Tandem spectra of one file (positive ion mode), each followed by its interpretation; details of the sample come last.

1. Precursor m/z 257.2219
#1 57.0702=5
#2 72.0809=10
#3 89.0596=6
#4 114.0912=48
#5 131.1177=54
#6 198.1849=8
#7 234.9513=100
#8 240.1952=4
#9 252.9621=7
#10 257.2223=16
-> C14H29N2O2+; most likely C14H28N2O2 as [M+H]+. No structure assigned. It comes off at 4.2 min.
Chance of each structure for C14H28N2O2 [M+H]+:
  17% CCCCCCCC(=O)NCCCCNC(C)=O (in silico)
  83% not listed
Annotated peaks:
  257.2223 = C14H29N2O2+ (precursor)
  240.1952 = C14H26NO2+ (loss of NH3)
  198.1849 = C12H24NO+ (loss of C2H5NO)
  131.1177 = C6H15N2O+
  114.0912 = C6H12NO+
  72.0809 = C4H10N+
  57.0702 = C4H9+

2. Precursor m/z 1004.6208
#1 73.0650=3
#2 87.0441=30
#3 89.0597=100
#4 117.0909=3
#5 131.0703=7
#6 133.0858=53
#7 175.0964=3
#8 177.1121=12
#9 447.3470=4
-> Likely OCCOCCOCCOCCOCCOCCOCCOCCOCCOCCOCCOCCOCCOCCOCCOCCOCCOCCOCCOCCOCCOCCO (C44H90O23, [M+NH4]+). Class: Organooxygen compounds. It comes off at 3.6 min.
Chance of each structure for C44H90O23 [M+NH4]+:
  75% OCCOCCOCCOCCOCCOCCOCCOCCOCCOCCOCCOCCOCCOCCOCCOCCOCCOCCOCCOCCOCCOCCO
  25% not listed
Annotated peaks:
  447.3470 = C28H47O4+
  177.1121 = C8H17O4+ (*CCOCCOCCOCCO)
  131.0703 = C6H11O3+
  89.0597 = C4H9O2+ (*CCOCCO)
  87.0441 = C4H7O2+

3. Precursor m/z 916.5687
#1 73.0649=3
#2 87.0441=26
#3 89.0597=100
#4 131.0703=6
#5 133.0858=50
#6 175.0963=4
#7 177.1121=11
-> Likely OCCOCCOCCOCCOCCOCCOCCOCCOCCOCCOCCOCCOCCOCCOCCOCCOCCOCCOCCOCCO (C40H82O21, [M+NH4]+). Class: Organooxygen compounds. It comes off at 3.5 min.
Chance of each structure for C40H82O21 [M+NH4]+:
  77% OCCOCCOCCOCCOCCOCCOCCOCCOCCOCCOCCOCCOCCOCCOCCOCCOCCOCCOCCOCCO
  23% not listed
Annotated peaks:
  177.1121 = C8H17O4+ (*CCOCCOCCOCCO)
  131.0703 = C6H11O3+
  89.0597 = C4H9O2+ (*CCOCCO)
  87.0441 = C4H7O2+

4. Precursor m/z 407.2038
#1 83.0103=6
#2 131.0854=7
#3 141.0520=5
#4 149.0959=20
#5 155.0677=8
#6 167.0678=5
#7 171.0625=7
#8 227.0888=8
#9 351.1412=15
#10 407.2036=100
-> C20H32NaO7+; most likely C20H32O7 as [M+Na]+. No structure assigned. It comes off at 4.1 min.
Annotated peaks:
  407.2036 = C20H32NaO7+ (precursor)
  351.1412 = C16H24NaO7+ (loss of C4H8)
  227.0888 = C9H16NaO5+
  171.0625 = C6H12NaO4+
  167.0678 = C7H12NaO3+
  155.0677 = C6H12NaO3+
  149.0959 = C10H13O+
  141.0520 = C5H10NaO3+
  131.0854 = C10H11+
  83.0103 = C2H4NaO2+

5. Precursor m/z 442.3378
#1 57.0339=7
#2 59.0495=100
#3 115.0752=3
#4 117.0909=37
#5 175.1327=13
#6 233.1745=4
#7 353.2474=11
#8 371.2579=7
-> Likely PPG (7), CC(O)COC(C)COC(C)COC(C)COC(C)COC(C)COC(C)CO (C21H44O8, [M+NH4]+). Class: Organooxygen compounds. It comes off at 4.2 min.
Chance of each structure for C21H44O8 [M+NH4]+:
  85% PPG (7), CC(O)COC(C)COC(C)COC(C)COC(C)COC(C)COC(C)CO
  3% CC(O)COCC(C)OCC(C)OCC(C)OCC(C)OCC(C)OCC(C)O
  12% not listed
Annotated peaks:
  175.1327 = C9H19O3+
  117.0909 = C6H13O2+
  59.0495 = C3H7O+
  57.0339 = C3H5O+

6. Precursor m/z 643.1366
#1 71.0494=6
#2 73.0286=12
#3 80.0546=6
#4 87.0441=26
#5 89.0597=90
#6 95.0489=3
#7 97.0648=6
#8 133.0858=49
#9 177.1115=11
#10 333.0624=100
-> Likely Sulfadimethoxine, COc1cc(NS(=O)(=O)c2ccc(N)cc2)nc(OC)n1 (C12H14N4O4S, [2M+Na]+). Class: Benzene and substituted derivatives. Another ion of the same compound would help confirm this. It comes off at 3.6 min.
Annotated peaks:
  97.0648 = C6H9O+
  89.0597 = C4H9O2+
  87.0441 = C4H7O2+
  73.0286 = C3H5O2+
  71.0494 = C4H7O+

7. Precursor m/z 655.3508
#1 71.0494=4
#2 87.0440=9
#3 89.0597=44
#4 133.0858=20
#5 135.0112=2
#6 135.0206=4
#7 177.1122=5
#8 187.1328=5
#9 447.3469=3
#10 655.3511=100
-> C28H56NaO15+; most likely C28H56O15 as [M+Na]+. No structure assigned. Another ion of the same compound would help confirm this. It comes off at 3.5 min.
Annotated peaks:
  655.3511 = C28H56NaO15+ (precursor)
  187.1328 = C10H19O3+
  177.1122 = C8H17O4+
  89.0597 = C4H9O2+
  87.0440 = C4H7O2+
  71.0494 = C4H7O+

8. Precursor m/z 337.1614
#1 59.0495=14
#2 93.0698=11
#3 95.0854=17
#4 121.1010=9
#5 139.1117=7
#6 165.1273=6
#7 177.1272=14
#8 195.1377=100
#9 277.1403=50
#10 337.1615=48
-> C16H26NaO6+; most likely C16H26O6 as [M+Na]+. No structure assigned. It comes off at 4.0 min.
Annotated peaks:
  337.1615 = C16H26NaO6+ (precursor)
  277.1403 = C14H22NaO4+ (loss of C2H4O2)
  195.1377 = C12H19O2+
  177.1272 = C12H17O+
  165.1273 = C11H17O+
  139.1117 = C9H15O+
  121.1010 = C9H13+
  95.0854 = C7H11+
  93.0698 = C7H9+
  59.0495 = C3H7O+

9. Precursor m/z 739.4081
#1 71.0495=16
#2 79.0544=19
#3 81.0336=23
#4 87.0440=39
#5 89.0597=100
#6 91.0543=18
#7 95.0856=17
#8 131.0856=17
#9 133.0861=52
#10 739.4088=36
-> C33H64NaO16+; most likely C33H64O16 as [M+Na]+. No structure assigned. Another ion of the same compound would help confirm this. It comes off at 4.2 min.
Annotated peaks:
  739.4088 = C33H64NaO16+ (precursor)
  131.0856 = C10H11+
  95.0856 = C7H11+
  91.0543 = C7H7+
  89.0597 = C4H9O2+
  87.0440 = C4H7O2+
  81.0336 = C5H5O+
  79.0544 = C6H7+
  71.0495 = C4H7O+

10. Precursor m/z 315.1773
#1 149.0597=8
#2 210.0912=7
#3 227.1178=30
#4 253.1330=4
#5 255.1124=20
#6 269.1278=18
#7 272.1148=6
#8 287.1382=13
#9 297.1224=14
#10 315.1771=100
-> Probably not a sample metabolite as such: calcium adduct ion, CaC14H31N2OS+. It comes off at 4.2 min.

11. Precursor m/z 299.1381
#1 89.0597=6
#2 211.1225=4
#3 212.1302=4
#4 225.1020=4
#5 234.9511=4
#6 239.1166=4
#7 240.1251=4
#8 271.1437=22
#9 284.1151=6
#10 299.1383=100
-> C17H19N2O3+; most likely C17H18N2O3 as [M+H]+. No structure assigned. It comes off at 4.1 min.
Annotated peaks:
  299.1383 = C17H19N2O3+ (precursor)
  284.1151 = C16H16N2O3+•
  271.1437 = C16H19N2O2+ (loss of CO)
  240.1251 = C15H16N2O+•
  239.1166 = C15H15N2O+ (loss of C2H4O2)
  225.1020 = C14H13N2O+ (loss of C3H6O2)
  212.1302 = C14H16N2+•
  211.1225 = C14H15N2+ (loss of C3H4O3)

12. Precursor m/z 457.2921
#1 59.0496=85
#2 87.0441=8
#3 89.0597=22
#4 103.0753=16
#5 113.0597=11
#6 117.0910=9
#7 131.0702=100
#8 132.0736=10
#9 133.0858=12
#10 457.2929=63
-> Ion formula probably C26H42NaO5+. Another ion of the same compound would help confirm this. It comes off at 4.2 min.
Annotated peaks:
  457.2929 = C26H42NaO5+ (precursor)
  131.0702 = C6H11O3+
  117.0910 = C6H13O2+
  113.0597 = C6H9O2+
  103.0753 = C5H11O2+
  87.0441 = C4H7O2+
  59.0496 = C3H7O+

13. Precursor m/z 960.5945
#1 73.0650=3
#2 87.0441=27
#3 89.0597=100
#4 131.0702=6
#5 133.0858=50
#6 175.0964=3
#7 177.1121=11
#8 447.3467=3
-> Likely OCCOCCOCCOCCOCCOCCOCCOCCOCCOCCOCCOCCOCCOCCOCCOCCOCCOCCOCCOCCOCCO (C42H86O22, [M+NH4]+). Class: Organooxygen compounds. It comes off at 3.5 min.
Chance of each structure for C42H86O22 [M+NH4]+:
  77% OCCOCCOCCOCCOCCOCCOCCOCCOCCOCCOCCOCCOCCOCCOCCOCCOCCOCCOCCOCCOCCO
  23% not listed
Annotated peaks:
  177.1121 = C8H17O4+ (*CCOCCOCCOCCO)
  131.0702 = C6H11O3+
  89.0597 = C4H9O2+ (*CCOCCO)
  87.0441 = C4H7O2+

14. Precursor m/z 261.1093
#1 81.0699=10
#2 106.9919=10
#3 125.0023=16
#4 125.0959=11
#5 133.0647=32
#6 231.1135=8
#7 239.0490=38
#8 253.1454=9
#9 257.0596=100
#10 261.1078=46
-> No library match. Formula: undetermined. Low-mass fragments fit 125.0959 C8H13O+, 81.0699 C6H9+. It comes off at 4.1 min.

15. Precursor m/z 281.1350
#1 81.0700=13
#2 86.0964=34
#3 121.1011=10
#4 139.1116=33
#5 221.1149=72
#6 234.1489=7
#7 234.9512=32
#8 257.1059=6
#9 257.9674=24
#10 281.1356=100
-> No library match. Formula: undetermined. Mass differences fit C2H4O2 to 221.1149. Low-mass fragments fit 139.1116 C9H15O+, 121.1011 C9H13+, 86.0964 C5H12N+, 81.0700 C6H9+. Often a marker: 86.0964 (leucine or isoleucine immonium); isomers are possible. It comes off at 4.2 min.

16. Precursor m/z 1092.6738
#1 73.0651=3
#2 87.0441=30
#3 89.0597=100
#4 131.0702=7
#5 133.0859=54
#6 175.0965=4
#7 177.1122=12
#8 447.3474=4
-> Likely OCCOCCOCCOCCOCCOCCOCCOCCOCCOCCOCCOCCOCCOCCOCCOCCOCCOCCOCCOCCOCCOCCOCCOCCO (C48H98O25, [M+NH4]+). It comes off at 3.7 min.
Chance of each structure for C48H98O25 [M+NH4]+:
  71% OCCOCCOCCOCCOCCOCCOCCOCCOCCOCCOCCOCCOCCOCCOCCOCCOCCOCCOCCOCCOCCOCCOCCOCCO
  29% not listed
Annotated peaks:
  177.1122 = C8H17O4+ (*CCOCCOCCOCCO)
  175.0965 = C8H15O4+
  131.0702 = C6H11O3+
  89.0597 = C4H9O2+ (*CCOCCO)
  87.0441 = C4H7O2+

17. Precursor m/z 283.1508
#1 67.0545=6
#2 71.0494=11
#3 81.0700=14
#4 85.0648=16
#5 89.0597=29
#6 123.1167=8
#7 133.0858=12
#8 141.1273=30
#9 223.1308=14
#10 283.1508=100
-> Ion formula probably C13H24NaO5+. It comes off at 4.1 min.
Annotated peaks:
  283.1508 = C13H24NaO5+ (precursor)
  223.1308 = C11H20NaO3+ (loss of C2H4O2)
  141.1273 = C9H17O+
  123.1167 = C9H15+
  89.0597 = C4H9O2+
  85.0648 = C5H9O+
  81.0700 = C6H9+
  71.0494 = C4H7O+
  67.0545 = C5H7+

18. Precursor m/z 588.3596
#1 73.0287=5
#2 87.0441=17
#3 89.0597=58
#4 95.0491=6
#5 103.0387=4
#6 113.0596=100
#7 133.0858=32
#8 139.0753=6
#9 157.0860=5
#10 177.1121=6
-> Tentatively C=C(C)C(=O)OCCOCCOCCOCCOCCOCCOCCOCCOCCOCCOCCO (C26H50O13, [M+NH4]+). It comes off at 3.5 min.
Chance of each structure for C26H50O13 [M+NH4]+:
  68% C=C(C)C(=O)OCCOCCOCCOCCOCCOCCOCCOCCOCCOCCOCCO
  32% not listed
Annotated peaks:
  177.1121 = C8H17O4+
  157.0860 = C8H13O3+
  139.0753 = C8H11O2+
  113.0596 = C6H9O2+
  103.0387 = C4H7O3+
  95.0491 = C6H7O+
  89.0597 = C4H9O2+
  87.0441 = C4H7O2+
  73.0287 = C3H5O2+

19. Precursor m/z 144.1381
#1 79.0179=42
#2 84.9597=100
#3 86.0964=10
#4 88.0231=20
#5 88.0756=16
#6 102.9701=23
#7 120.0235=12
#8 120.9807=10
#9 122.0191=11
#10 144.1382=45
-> C8H18NO+; most likely C8H17NO as [M+H]+. No structure assigned. Much of the strong signal is not assigned to this ion. It comes off at 4.0 min.

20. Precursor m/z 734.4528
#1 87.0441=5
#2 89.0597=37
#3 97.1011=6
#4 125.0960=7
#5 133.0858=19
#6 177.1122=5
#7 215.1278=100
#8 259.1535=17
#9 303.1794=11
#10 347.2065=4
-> C33H68NO16+; most likely C33H64O16 as [M+NH4]+. No structure assigned. It comes off at 4.2 min.
Annotated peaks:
  347.2065 = C17H31O7+
  303.1794 = C15H27O6+
  259.1535 = C13H23O5+
  215.1278 = C11H19O4+
  177.1122 = C8H17O4+
  125.0960 = C8H13O+
  97.1011 = C7H13+
  89.0597 = C4H9O2+
  87.0441 = C4H7O2+

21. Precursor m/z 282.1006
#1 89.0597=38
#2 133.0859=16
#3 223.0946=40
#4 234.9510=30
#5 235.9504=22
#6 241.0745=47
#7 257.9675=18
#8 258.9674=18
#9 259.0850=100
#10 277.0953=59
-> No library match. Formula: undetermined. Low-mass fragments fit 89.0597 C4H9O2+. Often a marker: 89.0597 (polyethylene glycol unit); isomers are possible. It comes off at 3.7 min.

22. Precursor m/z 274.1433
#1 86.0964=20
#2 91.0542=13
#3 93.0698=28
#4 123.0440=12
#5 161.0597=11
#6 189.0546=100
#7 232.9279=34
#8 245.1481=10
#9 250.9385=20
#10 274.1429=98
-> [M+H]+ of C16H19NO3; a weak lead is O=C(C=CC=Cc1ccc(O)c(O)c1)N1CCCCC1 or something close to it. It comes off at 4.1 min.
Chance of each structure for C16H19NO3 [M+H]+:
  41% O=C(C=CC=Cc1ccc(O)c(O)c1)N1CCCCC1
  59% not listed
Annotated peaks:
  274.1429 = C16H20NO3+ (precursor)
  189.0546 = C11H9O3+ (loss of C5H11N)
  161.0597 = C10H9O2+
  123.0440 = C7H7O2+
  93.0698 = C7H9+
  91.0542 = C7H7+
  86.0964 = C5H12N+

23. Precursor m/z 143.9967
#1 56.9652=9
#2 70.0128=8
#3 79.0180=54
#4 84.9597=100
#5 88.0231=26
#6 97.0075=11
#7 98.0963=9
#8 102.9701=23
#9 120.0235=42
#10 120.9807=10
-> Reads as inorganic or metal-containing ion. This scan alone may not settle the call. It comes off at 4.2 min.

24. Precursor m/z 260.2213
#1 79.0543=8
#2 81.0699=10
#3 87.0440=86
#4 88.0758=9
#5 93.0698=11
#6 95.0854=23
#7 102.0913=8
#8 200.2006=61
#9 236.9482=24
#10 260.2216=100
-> Ion formula probably C14H30NO3+. It comes off at 4.0 min.
Chance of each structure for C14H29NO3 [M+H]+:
  11% CCCCCCCCN(CCO)CCOC(C)=O (in silico)
  89% not listed
Annotated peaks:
  260.2216 = C14H30NO3+ (precursor)
  200.2006 = C12H26NO+ (loss of C2H4O2)
  102.0913 = C5H12NO+
  95.0854 = C7H11+
  93.0698 = C7H9+
  88.0758 = C4H10NO+
  87.0440 = C4H7O2+
  81.0699 = C6H9+
  79.0543 = C6H7+

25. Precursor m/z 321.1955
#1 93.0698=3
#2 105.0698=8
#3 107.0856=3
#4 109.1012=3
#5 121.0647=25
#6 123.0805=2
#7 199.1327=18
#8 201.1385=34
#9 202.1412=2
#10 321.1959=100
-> Ion formula probably C21H25N2O+. It comes off at 3.9 min.
Annotated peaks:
  321.1959 = C21H25N2O+ (precursor)
  201.1385 = C13H17N2+
  123.0805 = C8H11O+
  121.0647 = C8H9O+
  109.1012 = C8H13+
  107.0856 = C8H11+
  105.0698 = C8H9+
  93.0698 = C7H9+

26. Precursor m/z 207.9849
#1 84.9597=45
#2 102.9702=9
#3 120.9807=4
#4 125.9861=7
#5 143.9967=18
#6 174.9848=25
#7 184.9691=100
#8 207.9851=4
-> Reads as inorganic or metal-containing ion. It comes off at 3.7 min.

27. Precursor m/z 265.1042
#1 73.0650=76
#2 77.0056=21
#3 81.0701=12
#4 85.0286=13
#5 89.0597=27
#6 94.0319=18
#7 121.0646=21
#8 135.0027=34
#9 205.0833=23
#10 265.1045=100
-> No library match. Formula: undetermined. Mass differences fit C2H4O2 to 205.0833. Low-mass fragments fit 121.0646 C8H9O+, 89.0597 C4H9O2+, 85.0286 C4H5O2+, 81.0701 C6H9+, 73.0650 C4H9O+. Often a marker: 89.0597 (polyethylene glycol unit); isomers are possible. It comes off at 3.5 min.

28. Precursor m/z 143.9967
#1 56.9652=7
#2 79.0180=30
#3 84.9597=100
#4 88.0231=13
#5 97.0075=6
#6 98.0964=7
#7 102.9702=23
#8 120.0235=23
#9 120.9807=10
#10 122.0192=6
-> Reads as inorganic or metal-containing ion. This scan alone may not settle the call. It comes off at 3.6 min.

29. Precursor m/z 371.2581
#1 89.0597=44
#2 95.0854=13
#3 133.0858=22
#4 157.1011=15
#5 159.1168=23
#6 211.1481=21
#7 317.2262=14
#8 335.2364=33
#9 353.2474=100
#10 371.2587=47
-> C24H35O3+; most likely C24H38O5 as [M+H-2H2O]+. No structure assigned. Class: Steroids and steroid derivatives. It comes off at 4.2 min.
Chance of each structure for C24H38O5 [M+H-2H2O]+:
  12% CC(CCC(=O)O)C1CCC2C3C(=CC(O)C12C)C1(C)CCC(O)CC1CC3O
  10% CC(CCC(=O)O)C1CCC2C3C(=O)C(O)C4CC(O)CCC4(C)C3CCC12C
  3% CC(CCC(=O)O)C1CCC2C3C(O)C=C4CC(O)CCC4(C)C3C(O)CC12C
  75% not listed
Annotated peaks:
  371.2587 = C24H35O3+ (precursor)
  353.2474 = C24H33O2+ (loss of H2O)
  335.2364 = C24H31O+ (loss of 2 H2O)
  317.2262 = C24H29+ (loss of 3 H2O)
  211.1481 = C16H19+
  159.1168 = C12H15+
  157.1011 = C12H13+
  95.0854 = C7H11+

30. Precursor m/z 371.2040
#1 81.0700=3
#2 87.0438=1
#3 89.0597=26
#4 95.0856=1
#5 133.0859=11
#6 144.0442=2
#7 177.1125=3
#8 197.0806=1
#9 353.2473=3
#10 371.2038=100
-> Ion formula probably C22H28NO4+. What was isolated is the M+1 isotope of that ion. It comes off at 4.0 min.

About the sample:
Organism: Homo sapiens
MS platform: Q Exactive
Study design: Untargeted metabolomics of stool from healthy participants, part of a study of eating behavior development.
Method: C18 RP-UHPLC, Q Exactive, positive mode
Clinical group: healthy
Material: stool
Extract: ethanol-water (9:1)
Data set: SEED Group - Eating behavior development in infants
